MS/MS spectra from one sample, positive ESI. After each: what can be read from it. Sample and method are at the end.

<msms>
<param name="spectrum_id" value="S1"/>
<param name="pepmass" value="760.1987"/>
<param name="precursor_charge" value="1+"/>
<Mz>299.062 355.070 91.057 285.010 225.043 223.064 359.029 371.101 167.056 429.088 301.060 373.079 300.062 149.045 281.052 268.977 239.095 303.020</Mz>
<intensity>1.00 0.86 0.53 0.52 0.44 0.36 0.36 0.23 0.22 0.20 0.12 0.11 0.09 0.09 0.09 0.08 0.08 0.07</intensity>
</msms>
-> Likely siloxane background ion. It comes off at 12.8 min.

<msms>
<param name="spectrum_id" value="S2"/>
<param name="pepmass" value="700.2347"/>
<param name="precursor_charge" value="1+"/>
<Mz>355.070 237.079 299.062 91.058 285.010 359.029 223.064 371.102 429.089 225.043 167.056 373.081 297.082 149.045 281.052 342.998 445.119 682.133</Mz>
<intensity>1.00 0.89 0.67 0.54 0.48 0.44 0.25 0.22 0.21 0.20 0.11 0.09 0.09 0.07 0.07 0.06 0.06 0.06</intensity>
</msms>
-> Likely siloxane background ion. It comes off at 12.8 min.

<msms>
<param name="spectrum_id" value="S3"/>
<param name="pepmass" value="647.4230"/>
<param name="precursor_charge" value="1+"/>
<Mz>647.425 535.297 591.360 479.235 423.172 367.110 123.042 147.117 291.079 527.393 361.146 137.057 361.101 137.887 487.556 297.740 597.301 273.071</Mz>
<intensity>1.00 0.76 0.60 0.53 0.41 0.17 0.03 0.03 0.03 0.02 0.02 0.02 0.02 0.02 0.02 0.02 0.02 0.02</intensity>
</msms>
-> Mass differences fit C4H8 to 591.360. Tentative formulas, best first: C31H59N4O10+ (81% of fragment height). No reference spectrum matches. It comes off at 12.9 min.

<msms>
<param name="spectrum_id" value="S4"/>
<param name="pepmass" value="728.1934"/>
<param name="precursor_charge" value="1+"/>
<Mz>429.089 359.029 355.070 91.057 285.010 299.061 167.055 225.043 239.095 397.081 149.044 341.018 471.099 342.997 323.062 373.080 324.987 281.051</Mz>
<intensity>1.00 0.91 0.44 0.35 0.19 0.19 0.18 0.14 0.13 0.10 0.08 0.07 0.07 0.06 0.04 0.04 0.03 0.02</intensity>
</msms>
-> Likely siloxane background ion. It comes off at 13.0 min.

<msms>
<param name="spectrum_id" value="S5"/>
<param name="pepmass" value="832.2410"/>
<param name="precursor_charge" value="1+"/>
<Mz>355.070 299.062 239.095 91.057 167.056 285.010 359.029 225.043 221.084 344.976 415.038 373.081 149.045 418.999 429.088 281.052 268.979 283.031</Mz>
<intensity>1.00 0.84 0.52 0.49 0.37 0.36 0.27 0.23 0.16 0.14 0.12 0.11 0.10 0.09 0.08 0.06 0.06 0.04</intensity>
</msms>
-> Likely siloxane background ion. It comes off at 13.0 min.

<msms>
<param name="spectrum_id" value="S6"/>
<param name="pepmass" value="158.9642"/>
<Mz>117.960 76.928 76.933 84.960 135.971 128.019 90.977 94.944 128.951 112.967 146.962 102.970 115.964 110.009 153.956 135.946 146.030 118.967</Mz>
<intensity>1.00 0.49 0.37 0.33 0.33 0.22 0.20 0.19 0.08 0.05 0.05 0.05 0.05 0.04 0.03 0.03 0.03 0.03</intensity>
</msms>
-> Likely inorganic or metal-containing ion. It comes off at 13.1 min.

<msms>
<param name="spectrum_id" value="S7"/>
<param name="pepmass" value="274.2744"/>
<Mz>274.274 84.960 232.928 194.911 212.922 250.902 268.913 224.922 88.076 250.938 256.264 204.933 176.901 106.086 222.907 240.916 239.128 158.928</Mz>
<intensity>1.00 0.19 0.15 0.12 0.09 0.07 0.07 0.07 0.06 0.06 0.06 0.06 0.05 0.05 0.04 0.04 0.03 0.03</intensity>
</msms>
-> Ion formula probably C16H36NO2+. It comes off at 13.1 min.

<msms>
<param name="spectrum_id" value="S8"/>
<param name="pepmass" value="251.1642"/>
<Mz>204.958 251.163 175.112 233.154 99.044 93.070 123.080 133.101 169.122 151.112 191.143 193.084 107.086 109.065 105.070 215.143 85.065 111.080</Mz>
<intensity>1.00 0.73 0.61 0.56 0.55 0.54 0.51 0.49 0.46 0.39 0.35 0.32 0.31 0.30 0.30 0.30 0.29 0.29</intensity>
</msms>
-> The ion is C15H23O3+. It comes off at 13.3 min.
Assigned peaks: 85.065 C5H9O+; 93.070 C7H9+; 99.044 C5H7O2+; 105.070 C8H9+; 107.086 C8H11+; 109.065 C7H9O+; 111.080 C7H11O+; 151.112 C10H15O+; 169.122 C10H17O2+ (C5H6O lost); 175.112 C12H15O+ (C3H8O2 lost); 191.143 C13H19O+ (C2H4O2 lost); 215.143 C15H19O+ (2 H2O lost); 233.154 C15H21O2+ (H2O lost); 251.163 C15H23O3+ precursor

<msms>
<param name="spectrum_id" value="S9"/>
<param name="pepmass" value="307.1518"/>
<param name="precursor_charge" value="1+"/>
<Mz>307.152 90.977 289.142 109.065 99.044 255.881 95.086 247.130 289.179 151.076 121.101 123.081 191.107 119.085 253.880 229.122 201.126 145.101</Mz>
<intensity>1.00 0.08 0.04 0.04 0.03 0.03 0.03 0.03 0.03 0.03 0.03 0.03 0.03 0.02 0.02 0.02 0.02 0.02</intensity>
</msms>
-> Ion formula probably C15H24NaO5+. It comes off at 13.5 min.
Assigned peaks: 95.086 C7H11+; 99.044 C5H7O2+; 109.065 C7H9O+; 119.085 C9H11+; 151.076 C9H11O2+; 191.107 C12H15O2+; 229.122 C15H17O2+ (H7NaO3 lost); 247.130 C13H20NaO3+ (C2H4O2 lost); 289.142 C15H22NaO4+ (H2O lost); 307.152 C15H24NaO5+ precursor

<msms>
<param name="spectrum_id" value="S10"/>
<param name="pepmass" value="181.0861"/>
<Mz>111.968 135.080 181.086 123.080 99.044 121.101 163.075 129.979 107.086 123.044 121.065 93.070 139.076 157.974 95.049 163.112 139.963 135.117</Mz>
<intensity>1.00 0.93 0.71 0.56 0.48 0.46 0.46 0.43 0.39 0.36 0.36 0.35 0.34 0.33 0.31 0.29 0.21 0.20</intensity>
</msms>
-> The ion is C10H13O3+. It comes off at 13.7 min.
Assigned peaks: 93.070 C7H9+ (C3H4O3 lost); 95.049 C6H7O+ (C4H6O2 lost); 99.044 C5H7O2+ (C5H6O lost); 107.086 C8H11+ (C2H2O3 lost); 121.065 C8H9O+ (C2H4O2 lost); 123.044 C7H7O2+ (C3H6O lost); 139.076 C8H11O2+ (C2H2O lost); 163.075 C10H11O2+ (H2O lost); 181.086 C10H13O3+ precursor

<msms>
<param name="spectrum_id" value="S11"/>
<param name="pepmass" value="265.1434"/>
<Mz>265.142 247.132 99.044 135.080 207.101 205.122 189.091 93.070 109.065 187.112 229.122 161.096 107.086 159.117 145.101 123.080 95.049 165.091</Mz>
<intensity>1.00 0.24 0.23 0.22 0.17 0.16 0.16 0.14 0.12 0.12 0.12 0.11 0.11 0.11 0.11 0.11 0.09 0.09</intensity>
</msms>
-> The ion is C15H21O4+. It comes off at 13.8 min.
Assigned peaks: 93.070 C7H9+; 95.049 C6H7O+; 99.044 C5H7O2+; 107.086 C8H11+; 109.065 C7H9O+; 159.117 C12H15+; 161.096 C11H13O+; 165.091 C10H13O2+; 187.112 C13H15O+ (C2H6O3 lost); 189.091 C12H13O2+ (C3H8O2 lost); 205.122 C13H17O2+ (C2H4O2 lost); 207.101 C12H15O3+ (C3H6O lost); 229.122 C15H17O2+ (2 H2O lost); 265.142 C15H21O4+ precursor

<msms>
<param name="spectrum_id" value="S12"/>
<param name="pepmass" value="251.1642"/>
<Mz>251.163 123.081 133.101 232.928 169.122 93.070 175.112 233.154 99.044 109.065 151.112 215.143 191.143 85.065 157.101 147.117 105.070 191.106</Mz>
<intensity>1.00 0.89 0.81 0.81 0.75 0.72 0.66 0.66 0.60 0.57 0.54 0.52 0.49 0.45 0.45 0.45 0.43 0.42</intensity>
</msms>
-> C15H23O3+; most likely C15H22O3 as [M+H]+. No structure assigned. It comes off at 14.0 min.
Assigned peaks: 85.065 C5H9O+; 93.070 C7H9+; 99.044 C5H7O2+; 105.070 C8H9+; 109.065 C7H9O+; 147.117 C11H15+; 151.112 C10H15O+; 157.101 C12H13+ (C3H10O3 lost); 169.122 C10H17O2+ (C5H6O lost); 175.112 C12H15O+ (C3H8O2 lost); 191.106 C12H15O2+ (C3H8O lost); 191.143 C13H19O+ (C2H4O2 lost); 215.143 C15H19O+ (2 H2O lost); 233.154 C15H21O2+ (H2O lost); 251.163 C15H23O3+ precursor

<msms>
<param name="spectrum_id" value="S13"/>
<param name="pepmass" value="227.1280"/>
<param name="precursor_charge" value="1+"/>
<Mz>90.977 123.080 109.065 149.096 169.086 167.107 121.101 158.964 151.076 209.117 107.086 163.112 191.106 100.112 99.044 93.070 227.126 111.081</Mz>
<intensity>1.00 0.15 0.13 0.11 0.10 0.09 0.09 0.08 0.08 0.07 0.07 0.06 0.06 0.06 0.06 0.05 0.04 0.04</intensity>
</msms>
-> C12H19O4+; most likely C12H18O4 as [M+H]+. No structure assigned. Some main peaks are unassigned, so the spectrum may be mixed. It comes off at 14.0 min.

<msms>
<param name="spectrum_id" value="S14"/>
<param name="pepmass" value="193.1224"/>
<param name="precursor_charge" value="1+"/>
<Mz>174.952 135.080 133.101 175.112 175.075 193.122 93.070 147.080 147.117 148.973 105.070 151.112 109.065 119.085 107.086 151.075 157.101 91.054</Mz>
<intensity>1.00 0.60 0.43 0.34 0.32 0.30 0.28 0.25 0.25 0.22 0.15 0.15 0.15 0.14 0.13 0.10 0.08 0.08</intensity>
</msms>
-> The ion is C12H17O2+. It comes off at 14.0 min.
Assigned peaks: 91.054 C7H7+; 93.070 C7H9+; 105.070 C8H9+ (C4H8O2 lost); 107.086 C8H11+ (C4H6O2 lost); 109.065 C7H9O+ (C5H8O lost); 119.085 C9H11+ (C3H6O2 lost); 147.080 C10H11O+ (C2H6O lost); 147.117 C11H15+ (CH2O2 lost); 151.075 C9H11O2+ (C3H6 lost); 151.112 C10H15O+ (C2H2O lost); 157.101 C12H13+ (2 H2O lost); 175.112 C12H15O+ (H2O lost); 193.122 C12H17O2+ precursor

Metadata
Source given for the study: environmental samples
Instrument: Q Exactive
Preparation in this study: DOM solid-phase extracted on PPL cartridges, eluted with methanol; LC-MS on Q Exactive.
Extract: PPL solid-phase extraction, methanol
Material: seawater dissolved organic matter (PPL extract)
Setting: water depth 12 m
Project: DOM - Patagonia Fjord
